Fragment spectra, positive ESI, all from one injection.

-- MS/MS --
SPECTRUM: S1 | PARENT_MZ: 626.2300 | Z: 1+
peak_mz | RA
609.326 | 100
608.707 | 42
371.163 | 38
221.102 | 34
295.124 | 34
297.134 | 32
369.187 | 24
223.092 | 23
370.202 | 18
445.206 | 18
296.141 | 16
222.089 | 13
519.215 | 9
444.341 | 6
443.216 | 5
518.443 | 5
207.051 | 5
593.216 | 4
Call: Reads as siloxane background ion. A better scan would help confirm this. Confidence 0.93. Retention time: 61.2 min.

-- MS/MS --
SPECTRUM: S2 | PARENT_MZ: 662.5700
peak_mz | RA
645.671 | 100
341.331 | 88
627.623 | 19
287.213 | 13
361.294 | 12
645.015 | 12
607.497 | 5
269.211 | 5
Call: Tentative composition C41H76NO5+. A better scan would help confirm this. Much of the strong signal is not assigned to this ion. Retention time: 61.4 min.

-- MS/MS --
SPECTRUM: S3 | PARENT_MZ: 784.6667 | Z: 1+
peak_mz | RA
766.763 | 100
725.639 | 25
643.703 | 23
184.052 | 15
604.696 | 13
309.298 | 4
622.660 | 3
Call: Tentative composition C46H90NO8+. A better scan would help confirm this. Much of the strong signal is not assigned to this ion. Retention time: 61.1 min.

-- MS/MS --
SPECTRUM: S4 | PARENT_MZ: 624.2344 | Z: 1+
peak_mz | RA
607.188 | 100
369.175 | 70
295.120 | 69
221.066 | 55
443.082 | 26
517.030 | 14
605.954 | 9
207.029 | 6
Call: Reads as siloxane background ion. A better scan would help confirm this. Confidence 0.93. Retention time: 61.1 min.

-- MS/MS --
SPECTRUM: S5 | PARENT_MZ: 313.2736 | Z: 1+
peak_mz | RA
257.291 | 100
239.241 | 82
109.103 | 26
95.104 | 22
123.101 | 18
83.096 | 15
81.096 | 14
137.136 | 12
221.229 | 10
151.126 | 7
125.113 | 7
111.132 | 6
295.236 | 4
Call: Tentative composition C19H37O3+. Much of the strong signal is not assigned to this ion. Retention time: 60.7 min.

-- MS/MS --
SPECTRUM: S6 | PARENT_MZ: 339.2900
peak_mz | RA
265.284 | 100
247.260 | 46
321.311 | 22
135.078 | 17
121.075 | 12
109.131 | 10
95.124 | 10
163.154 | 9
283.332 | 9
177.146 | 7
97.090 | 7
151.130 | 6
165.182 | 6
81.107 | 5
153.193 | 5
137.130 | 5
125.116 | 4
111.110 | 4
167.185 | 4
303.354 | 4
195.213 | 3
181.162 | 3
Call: Ion formula C21H39O3+; adduct and structure open. A better scan would help confirm this. Much of the strong signal is not assigned to this ion. Retention time: 61.2 min.

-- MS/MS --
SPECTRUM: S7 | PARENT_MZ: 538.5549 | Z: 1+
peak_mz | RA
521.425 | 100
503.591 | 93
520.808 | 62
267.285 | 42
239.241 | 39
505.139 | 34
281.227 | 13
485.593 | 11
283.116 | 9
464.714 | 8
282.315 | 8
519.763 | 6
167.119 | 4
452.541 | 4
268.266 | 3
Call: Tentative composition C35H72NO2+. A better scan would help confirm this. Much of the strong signal is not assigned to this ion. Retention time: 61.3 min.

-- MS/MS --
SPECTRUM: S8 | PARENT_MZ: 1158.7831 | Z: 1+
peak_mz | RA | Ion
1158.783 | 100 | C60H113NNaO18+ (precursor)
996.732 | 11 | C54H103NNaO13+
997.734 | 3 | 
Call: Tentatively CCCCCCCCCCCCCC=CC(O)C(COC1OC(CO)C(O)C(OC2OC(CO)C(O)C(O)C2O)C1OC1OC(CO)C(O)C(O)C1O)NC(=O)CCCCCCCCCCCCCCCCCCCCCCC or a related isomer (C60H113NO18, [M+Na]+). Class: Sphingolipids. Confidence 0.52. Retention time: 61.4 min.
Structure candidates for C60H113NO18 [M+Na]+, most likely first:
- CCCCCCCCCCCCCC=CC(O)C(COC1OC(CO)C(O)C(OC2OC(CO)C(O)C(O)C2O)C1OC1OC(CO)C(O)C(O)C1O)NC(=O)CCCCCCCCCCCCCCCCCCCCCCC 0.28
- CCCCCCCCCCCCCC=CC(O)C(COC1OC(COC2OC(CO)C(OC3OC(CO)C(O)C(O)C3O)C(O)C2O)C(O)C(O)C1O)NC(=O)CCCCCCCCCCCCCCCCCCCCCCC 0.09
- CCCCCCCCCCCCCC=CC(O)C(COC1OC(CO)C(OC2OC(CO)C(OC3OC(CO)C(O)C(O)C3O)C(O)C2O)C(O)C1O)NC(=O)CCCCCCCCCCCCCCCCCCCCCCC 0.07
- iGb3Cer d18:1/24:0, CCCCCCCCCCCCCC=CC(O)C(COC1OC(CO)C(OC2OC(CO)C(O)C(OC3OC(CO)C(O)C(O)C3O)C2O)C(O)C1O)NC(=O)CCCCCCCCCCCCCCCCCCCCCCC 0.05
- something else 0.51

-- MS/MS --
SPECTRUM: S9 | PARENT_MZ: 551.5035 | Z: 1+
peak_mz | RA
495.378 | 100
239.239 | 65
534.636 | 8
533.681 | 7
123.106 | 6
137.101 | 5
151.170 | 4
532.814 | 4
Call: Tentative composition C35H67O4+. Retention time: 60.7 min.

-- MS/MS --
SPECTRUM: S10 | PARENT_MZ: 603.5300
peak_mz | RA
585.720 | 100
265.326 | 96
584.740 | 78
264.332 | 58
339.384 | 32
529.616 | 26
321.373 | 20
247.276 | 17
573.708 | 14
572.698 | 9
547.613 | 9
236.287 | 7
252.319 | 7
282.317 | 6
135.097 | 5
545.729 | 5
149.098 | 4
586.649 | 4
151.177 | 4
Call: Ion formula C39H71O4+; adduct and structure open. A better scan would help confirm this. Much of the strong signal is not assigned to this ion. Retention time: 61.4 min.

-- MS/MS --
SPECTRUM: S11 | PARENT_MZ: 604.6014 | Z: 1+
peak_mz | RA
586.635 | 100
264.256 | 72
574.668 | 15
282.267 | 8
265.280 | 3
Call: Ion formula C40H78NO2+; adduct and structure open. A better scan would help confirm this. Much of the strong signal is not assigned to this ion. Retention time: 61.1 min.

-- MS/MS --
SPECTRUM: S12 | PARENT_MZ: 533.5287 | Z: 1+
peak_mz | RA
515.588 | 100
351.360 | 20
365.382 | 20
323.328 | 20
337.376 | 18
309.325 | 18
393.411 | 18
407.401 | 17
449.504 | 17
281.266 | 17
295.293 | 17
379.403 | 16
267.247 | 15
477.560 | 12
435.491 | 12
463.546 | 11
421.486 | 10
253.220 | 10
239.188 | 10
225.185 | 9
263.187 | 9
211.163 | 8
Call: Ion formula C36H69O2+; adduct and structure open. A better scan would help confirm this. Much of the strong signal is not assigned to this ion. Retention time: 61.0 min.

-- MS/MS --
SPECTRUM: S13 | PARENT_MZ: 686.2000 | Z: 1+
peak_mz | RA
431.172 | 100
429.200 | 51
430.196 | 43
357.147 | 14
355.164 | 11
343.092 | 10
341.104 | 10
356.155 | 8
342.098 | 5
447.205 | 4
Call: Reads as siloxane background ion. A better scan would help confirm this. Confidence 0.93. Retention time: 60.9 min.

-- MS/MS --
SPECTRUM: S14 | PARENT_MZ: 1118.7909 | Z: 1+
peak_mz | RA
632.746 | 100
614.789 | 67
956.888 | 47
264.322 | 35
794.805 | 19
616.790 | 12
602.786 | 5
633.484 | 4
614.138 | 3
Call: Ion formula C60H112NO17+; adduct and structure open. A better scan would help confirm this. Much of the strong signal is not assigned to this ion. Retention time: 61.4 min.

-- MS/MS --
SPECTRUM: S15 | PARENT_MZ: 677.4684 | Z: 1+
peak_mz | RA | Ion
565.344 | 100 | C35H50O4P+
621.407 | 26 | C39H58O4P+ (C4H8 lost)
509.281 | 19 | C31H42O4P+
439.203 | 12 | C26H32O4P+
383.141 | 3 | 
Call: Tentative composition C43H66O4P+. Confidence 0.52. Retention time: 61.2 min.

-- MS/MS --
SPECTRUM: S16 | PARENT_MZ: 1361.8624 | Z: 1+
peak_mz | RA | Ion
1361.863 | 100 | C68H126N2NaO23+ (precursor)
996.732 | 14 | 
997.735 | 6 | 
1158.783 | 5 | C60H113NNaO18+
1159.785 | 2 | 
388.121 | 1 | 
730.236 | 1 | 
Call: Likely formula C68H126N2O23 ([M+Na]+, ion C68H126N2NaO23+). Confidence 0.85. Retention time: 60.5 min.
Structure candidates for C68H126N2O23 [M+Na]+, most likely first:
- Gb4Cer d18:1/24:0, CCCCCCCCCCCCCC=CC(O)C(COC1OC(CO)C(OC2OC(CO)C(OC3OC(CO)C(O)C(OC4OC(CO)C(O)C(O)C4NC(C)=O)C3O)C(O)C2O)C(O)C1O)NC(=O)CCCCCCCCCCCCCCCCCCCCCCC 0.12
- something else 0.88

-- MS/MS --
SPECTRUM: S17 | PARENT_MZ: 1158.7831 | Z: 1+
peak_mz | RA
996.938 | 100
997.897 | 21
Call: Tentative composition C60H113NNaO18+. A better scan would help confirm this. Retention time: 61.5 min.

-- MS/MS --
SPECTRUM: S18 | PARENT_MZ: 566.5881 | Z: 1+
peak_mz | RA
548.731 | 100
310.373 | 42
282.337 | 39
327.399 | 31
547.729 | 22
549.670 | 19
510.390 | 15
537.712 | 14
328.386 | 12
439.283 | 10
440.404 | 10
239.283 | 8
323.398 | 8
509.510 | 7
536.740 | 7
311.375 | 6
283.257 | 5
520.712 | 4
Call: Tentative composition C37H76NO2+. A better scan would help confirm this. Retention time: 61.1 min.

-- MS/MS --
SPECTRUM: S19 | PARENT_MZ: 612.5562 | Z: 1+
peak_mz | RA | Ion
594.617 | 100 | 
552.570 | 86 | 
324.362 | 82 | C22H46N+
566.587 | 81 | 
296.331 | 77 | C20H42N+
538.554 | 71 | C35H72NO2+ (C2H2O3 lost)
454.461 | 68 | C29H60NO2+
426.430 | 67 | C27H56NO2+
524.539 | 64 | C34H70NO2+ (C3H4O3 lost)
510.524 | 60 | C33H68NO2+
468.477 | 58 | C30H62NO2+
357.067 | 52 | 
496.508 | 51 | C32H66NO2+
482.492 | 50 | C31H64NO2+
352.393 | 46 | C24H50N+
440.446 | 39 | C28H58NO2+
268.300 | 37 | C18H38N+
412.415 | 36 | C26H54NO2+
355.069 | 33 | 
408.456 | 28 | C28H58N+
264.268 | 25 | C18H34N+
380.424 | 23 | C26H54N+
Call: Ion formula C37H74NO5+; adduct and structure open. Confidence 0.93. Retention time: 60.9 min.

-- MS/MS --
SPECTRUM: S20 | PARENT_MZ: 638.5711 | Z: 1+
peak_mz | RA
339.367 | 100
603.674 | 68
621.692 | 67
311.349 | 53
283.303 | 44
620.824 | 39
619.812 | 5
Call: Tentative composition C39H76NO5+. A better scan would help confirm this. Much of the strong signal is not assigned to this ion. Retention time: 61.3 min.

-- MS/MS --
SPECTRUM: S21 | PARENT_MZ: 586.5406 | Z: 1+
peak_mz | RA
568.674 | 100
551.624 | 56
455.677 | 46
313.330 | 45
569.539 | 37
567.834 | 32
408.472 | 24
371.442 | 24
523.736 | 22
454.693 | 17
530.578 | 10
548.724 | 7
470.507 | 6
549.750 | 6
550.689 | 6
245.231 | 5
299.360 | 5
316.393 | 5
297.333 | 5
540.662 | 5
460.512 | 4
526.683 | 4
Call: Tentative composition C35H72NO5+. A better scan would help confirm this. Retention time: 60.7 min.

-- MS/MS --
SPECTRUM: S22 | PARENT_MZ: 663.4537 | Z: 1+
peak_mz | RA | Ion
495.265 | 100 | C30H40O4P+
551.328 | 83 | C34H48O4P+
607.390 | 36 | C38H56O4P+ (C4H8 lost)
663.453 | 18 | C42H64O4P+ (precursor)
439.203 | 13 | C26H32O4P+
Call: [M+H]+ of C42H63O4P; probably Tris(2,4-di-tert-butylphenyl)phosphate, CC(C)(C)c1ccc(OP(=O)(Oc2ccc(C(C)(C)C)cc2C(C)(C)C)Oc2ccc(C(C)(C)C)cc2C(C)(C)C)c(C(C)(C)C)c1 or a near isomer. Class: Organic phosphoric acids and derivatives. Confidence 0.75. Retention time: 61.3 min.
Structure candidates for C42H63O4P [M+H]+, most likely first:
- Tris(2,4-di-tert-butylphenyl)phosphate, CC(C)(C)c1ccc(OP(=O)(Oc2ccc(C(C)(C)C)cc2C(C)(C)C)Oc2ccc(C(C)(C)C)cc2C(C)(C)C)c(C(C)(C)C)c1 0.40
- tris(3,5-ditert-butylphenyl) phosphate, CC(C)(C)c1cc(OP(=O)(Oc2cc(C(C)(C)C)cc(C(C)(C)C)c2)Oc2cc(C(C)(C)C)cc(C(C)(C)C)c2)cc(C(C)(C)C)c1 0.04
- something else 0.56

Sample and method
Sample origin: Homo sapiens
MS platform: LTQ Orbitrap Velos
Preparation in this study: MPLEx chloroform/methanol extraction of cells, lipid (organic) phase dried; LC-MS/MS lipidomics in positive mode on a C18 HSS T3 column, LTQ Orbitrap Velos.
Treatment: mock infection (control)
Time: 36 h
Method: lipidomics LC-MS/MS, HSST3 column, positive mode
Material: primary lung fibroblasts
Project: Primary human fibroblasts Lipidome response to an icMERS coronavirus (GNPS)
